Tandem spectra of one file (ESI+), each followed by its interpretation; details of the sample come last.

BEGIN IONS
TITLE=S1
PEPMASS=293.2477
93.0684 10
95.0852 19 C7H11+
107.0862 10 C8H11+
109.1006 28 C8H13+
119.0853 11 C9H11+
121.1019 14 C9H13+
123.1145 11
131.0857 10 C10H11+
133.1001 13 C10H13+
135.0802 8 C9H11O+
135.1199 11
136.1191 9
137.1309 16
138.1361 10
145.0992 11
146.1122 9
147.1173 11 C11H15+
149.1306 14
151.1120 8 C10H15O+
151.1474 12 C11H19+
163.1099 14
163.1491 18 C12H19+
165.1626 12 C12H21+
173.1306 14
177.1277 9 C12H17O+
177.1609 10
179.1420 9 C12H19O+
187.1470 18
209.1549 16 C13H21O2+ (C6H12 lost)
219.2100 10 C16H27+ (C3H6O2 lost)
223.1676 11 C14H23O2+ (C5H10 lost)
233.2257 12 C17H29+ (C2H4O2 lost)
243.2102 42 C18H27+ (CH6O2 lost)
244.2150 8
261.2195 31 C18H29O+ (CH4O lost)
293.2470 100 C19H33O2+ precursor
END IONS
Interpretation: A weak lead: FA 18:3 methyl ester, C19H32O2, [M+H]+. Eluted at 9.1 min.

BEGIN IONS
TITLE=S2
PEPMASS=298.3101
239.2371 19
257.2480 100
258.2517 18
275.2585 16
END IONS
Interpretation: Tentative composition C19H40NO+. Much of the strong signal is not assigned to this ion. Eluted at 8.7 min.

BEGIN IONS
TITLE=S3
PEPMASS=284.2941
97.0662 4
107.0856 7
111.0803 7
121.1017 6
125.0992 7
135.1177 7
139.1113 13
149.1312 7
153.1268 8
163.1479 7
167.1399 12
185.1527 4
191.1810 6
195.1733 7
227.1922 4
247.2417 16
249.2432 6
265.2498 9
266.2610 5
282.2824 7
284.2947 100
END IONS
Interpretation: Tentative composition C18H38NO+. This scan alone may not settle the call. Eluted at 8.9 min.

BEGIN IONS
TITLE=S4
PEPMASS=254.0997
172.0972 100 C8H14NO3+ (C2H3NaO2 lost)
173.1006 12
190.0616 8
194.0784 7 C8H13NNaO3+ (C2H4O2 lost)
213.1092 6
223.2016 8
254.0988 33 C10H17NNaO5+ precursor
END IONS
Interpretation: Likely formula C10H17NO5 ([M+Na]+, ion C10H17NNaO5+). Eluted at 9.1 min.
Structure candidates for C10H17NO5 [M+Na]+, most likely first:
  2-[acetyl(2-acetyloxyethyl)amino]ethyl acetate, CC(=O)OCCN(CCOC(C)=O)C(C)=O (0.42)
  (2-acetamido-3-acetyloxybutyl) acetate, CC(=O)NC(COC(C)=O)C(C)OC(C)=O (0.04)
  CC(=O)OCC(COC(C)=O)N(C)C(C)=O (in silico) (0.03)
  other (0.51)

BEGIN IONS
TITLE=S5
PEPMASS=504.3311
105.0343 10 C7H5O+
149.0592 100 C9H9O2+
150.0625 17
375.1876 6
504.3288 12 C29H46NO6+ precursor
END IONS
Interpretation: The ion is C29H46NO6+. This scan alone may not settle the call. Eluted at 8.3 min.

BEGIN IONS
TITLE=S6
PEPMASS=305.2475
105.0686 14
107.0847 17 C8H11+
108.0894 10
109.1008 8 C8H13+
119.0859 21 C9H11+
121.1006 7 C9H13+
125.1347 7
131.0852 13 C10H11+
133.0987 15
134.1072 7
135.0827 8
135.1174 21 C10H15+
147.1177 16 C11H15+
151.1474 7 C11H19+
161.1313 10
163.1492 11 C12H19+
171.1141 10
175.1127 9 C12H15O+
177.1635 19 C13H21+
185.1307 9
191.1792 9 C14H23+
193.1218 7 C12H17O2+
207.1382 15 C13H19O2+ (C7H14 lost)
213.1621 8
221.1519 12
223.1689 9 C14H23O2+ (C6H10 lost)
235.1667 21
245.2253 7 C18H29+ (C2H4O2 lost)
249.1863 9 C16H25O2+ (C4H8 lost)
259.2390 24
260.2068 7
269.2286 13
271.2339 7
287.2370 19 C20H31O+ (H2O lost)
303.2315 14
305.2471 100 C20H33O2+ precursor
END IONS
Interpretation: The ion is C20H33O2+. Eluted at 8.2 min.

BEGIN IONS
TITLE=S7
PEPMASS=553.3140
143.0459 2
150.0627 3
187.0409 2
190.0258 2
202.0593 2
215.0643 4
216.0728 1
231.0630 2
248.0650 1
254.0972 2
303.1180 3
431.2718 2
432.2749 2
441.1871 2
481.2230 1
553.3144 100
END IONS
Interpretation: The ion is C31H46NaO7+. This ion alone may not settle the call. Eluted at 8.2 min.

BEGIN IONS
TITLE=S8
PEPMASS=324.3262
91.0556 5
97.0987 4
107.0881 5
109.1041 6
113.0954 5 C7H13O+
115.0751 4
121.1016 8 C9H13+
123.1149 3
125.0947 7
135.1157 11 C10H15+
139.1105 14
149.1358 8
153.1260 4
163.1549 4
167.1439 11 C11H19O+
171.1390 5
177.1617 3
181.1564 8
184.1672 6
185.1481 4
191.1767 7
195.1738 4 C13H23O+
199.1685 6
205.1915 4
209.1889 4 C14H25O+
223.2070 3 C15H27O+
227.2011 7
247.2419 21 C18H31+ (C3H11NO lost)
248.2456 6
265.2525 53 C18H33O+ (C3H9N lost)
266.1249 5
266.2558 7
267.2586 3
283.2679 11
324.3259 100 C21H42NO+ precursor
END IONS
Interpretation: Tentative composition C21H42NO+. This scan alone may not settle the call. Eluted at 8.9 min.

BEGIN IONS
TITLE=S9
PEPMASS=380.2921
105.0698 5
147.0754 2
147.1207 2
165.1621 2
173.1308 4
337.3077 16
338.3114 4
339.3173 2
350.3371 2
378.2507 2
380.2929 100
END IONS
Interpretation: The ion is C24H39NNaO+. This ion alone may not settle the call. Eluted at 8.7 min.

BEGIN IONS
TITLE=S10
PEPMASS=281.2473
95.0847 15 C7H11+
97.0634 8
97.1009 17 C7H13+
105.0701 10 C8H9+
107.0861 16 C8H11+
109.1007 27 C8H13+
111.1173 17 C8H15+
119.0859 15 C9H11+
121.1004 19 C9H13+
123.1153 9
125.1341 12
133.1008 26 C10H13+
135.1156 14
137.0981 10
137.1324 15 C10H17+
147.1169 23 C11H15+
149.1330 18 C11H17+
151.1126 21 C10H15O+
153.1283 16 C10H17O+
161.1332 39
163.1487 17 C12H19+
165.1266 21 C11H17O+
165.1636 12 C12H21+
167.1416 15
175.1478 35
179.1423 20 C12H19O+
181.1583 13 C12H21O+
189.1642 21
193.1582 25 C13H21O+ (C5H12O lost)
207.1746 13 C14H23O+ (C4H10O lost)
221.2256 15 C16H29+ (C2H4O2 lost)
245.2265 100 C18H29+ (2 H2O lost)
246.2298 8
263.2371 64 C18H31O+ (H2O lost)
264.2401 26
265.2498 8
END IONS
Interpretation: Likely formula C18H32O2 ([M+H]+, ion C18H33O2+). Eluted at 8.1 min.

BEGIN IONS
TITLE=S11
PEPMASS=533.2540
279.2299 2
444.2342 2 C32H30NO+ (CH3N3O2 lost)
456.2252 3 C28H30N3O3+ (C5H3N lost)
458.2019 2
458.2466 3
459.2125 1
460.2370 2 C31H30N3O+ (C2H3NO2 lost)
461.2411 3
471.1772 2
471.2496 4
472.2533 2
477.2201 3 C31H29N2O3+ (C2H4N2 lost)
477.2646 2 C31H33N4O+ (C2O2 lost)
485.1998 2 C31H25N4O2+ (C2H8O lost)
486.2017 4 C31H26N4O2+•
487.2442 6
488.2417 2
489.2642 2 C32H33N4O+ (CO2 lost)
490.2298 2
500.2203 11 C32H28N4O2+•
501.2237 5
505.2598 3 C32H33N4O2+ (CO lost)
506.2640 2
515.2446 37 C33H31N4O2+ (H2O lost)
516.2469 16
517.2472 2
518.2277 4 C32H30N4O3+•
531.2419 2
531.3558 2
533.2537 100 C33H33N4O3+ precursor
END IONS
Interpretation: Tentative composition C33H33N4O3+. Eluted at 8.7 min.

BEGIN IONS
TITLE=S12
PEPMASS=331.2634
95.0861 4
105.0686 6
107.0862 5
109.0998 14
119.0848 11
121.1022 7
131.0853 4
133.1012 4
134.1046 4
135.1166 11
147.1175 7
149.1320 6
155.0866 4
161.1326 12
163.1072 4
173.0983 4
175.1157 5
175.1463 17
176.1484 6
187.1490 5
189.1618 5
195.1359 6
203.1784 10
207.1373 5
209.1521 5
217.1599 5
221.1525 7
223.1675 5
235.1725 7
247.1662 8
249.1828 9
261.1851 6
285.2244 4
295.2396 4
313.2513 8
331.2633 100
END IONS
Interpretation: The ion is C22H35O2+. This scan alone may not settle the call. Eluted at 8.2 min.

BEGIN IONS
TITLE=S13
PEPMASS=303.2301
95.0855 5 C7H11+
105.0689 9 C8H9+
107.0869 4
109.0997 14
117.0716 9
121.1003 5 C9H13+
131.0847 8 C10H11+
133.1046 4
135.1170 8 C10H15+
137.1342 5
147.1163 13 C11H15+
149.1334 9 C11H17+
159.1168 5 C12H15+
161.0961 5
163.1504 9
175.1154 4
175.1479 5 C13H19+
177.1607 9
178.1689 4
179.1056 4
189.1266 7
189.1610 8
203.1404 5 C12H20NaO+
203.1768 9
207.1407 7
209.1493 6
221.1521 6
223.1657 4 C12H24NaO2+ (C6H8 lost)
229.1987 5
235.1703 11
259.2411 37
260.2481 5
287.2388 8
288.2411 4
301.1881 5
303.2293 100 C18H32NaO2+ precursor
END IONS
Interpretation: Tentative composition C18H32NaO2+. This scan alone may not settle the call. Eluted at 8.1 min.

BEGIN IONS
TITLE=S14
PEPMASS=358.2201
97.0102 9 C5H5S+
146.0955 4 C10H12N+
150.0359 5
152.0518 10 C8H10NS+
163.0439 8
164.0527 19 C9H10NS+
178.0685 85 C10H12NS+
179.0757 36 C10H13NS+•
258.1301 4 C16H20NS+
324.1758 6 C21H26NS+ (CH6O lost)
326.1933 20 C21H28NS+ (CH4O lost)
327.1985 4
358.2203 100 C22H32NOS+ precursor
END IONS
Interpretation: Tentative composition C22H32NOS+. Eluted at 8.4 min.
Structure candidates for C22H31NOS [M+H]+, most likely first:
  C=CCC(CCC=CC=CCCC=Cc1csc(C2CC2C)n1)OC (in silico) (0.12)
  other (0.88)

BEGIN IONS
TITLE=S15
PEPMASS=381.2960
103.0557 17
105.0696 100 C8H9+
122.0968 30
161.1299 10
190.9963 10
232.1647 10
245.2249 18
263.2336 24 C16H32NaO+
288.2279 16
301.2087 11
338.3368 37
357.1956 15
381.2987 55 C21H42NaO4+ precursor
END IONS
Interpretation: A weak lead: MG 18:0, C21H42O4, [M+Na]+. This ion alone may not settle the call. Eluted at 9.0 min.

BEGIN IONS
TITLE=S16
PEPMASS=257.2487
89.0583 1
95.0851 1 C7H11+
97.0646 3 C6H9O+
97.1021 2 C7H13+
101.0591 1 C5H9O2+
103.0757 8 C5H11O2+
107.0848 2 C8H11+
109.1008 3 C8H13+
111.0798 3 C7H11O+
111.1159 1 C8H15+
115.0737 1
117.0905 4 C6H13O2+
121.1012 3 C9H13+
123.1159 1 C9H15+
125.0954 2 C8H13O+
131.1071 3 C7H15O2+
135.1153 5
137.1304 1
139.1113 3 C9H15O+
145.1204 9
149.1309 4
153.1269 2
154.1289 1
159.1374 4 C9H19O2+ (C7H14 lost)
160.1377 1
163.1481 4
173.1540 5 C10H21O2+ (C6H12 lost)
177.1625 3 C13H21+ (C3H12O2 lost)
181.1592 2
187.1683 5 C11H23O2+ (C5H10 lost)
201.1831 4
205.1833 1
215.1989 2 C13H27O2+ (C3H6 lost)
219.2094 3
237.2213 2
257.2477 100 C16H33O2+ precursor
END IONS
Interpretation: Tentative composition C16H33O2+. Eluted at 8.7 min.
Structure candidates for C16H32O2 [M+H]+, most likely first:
  Methyl pentadecanoate, CCCCCCCCCCCCCCC(=O)OC (0.25)
  other (0.75)

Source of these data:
Sample origin: Cyanobacteria
MS platform: maXis
Data set: Cyanobacteria Plate 32 33 34
Repository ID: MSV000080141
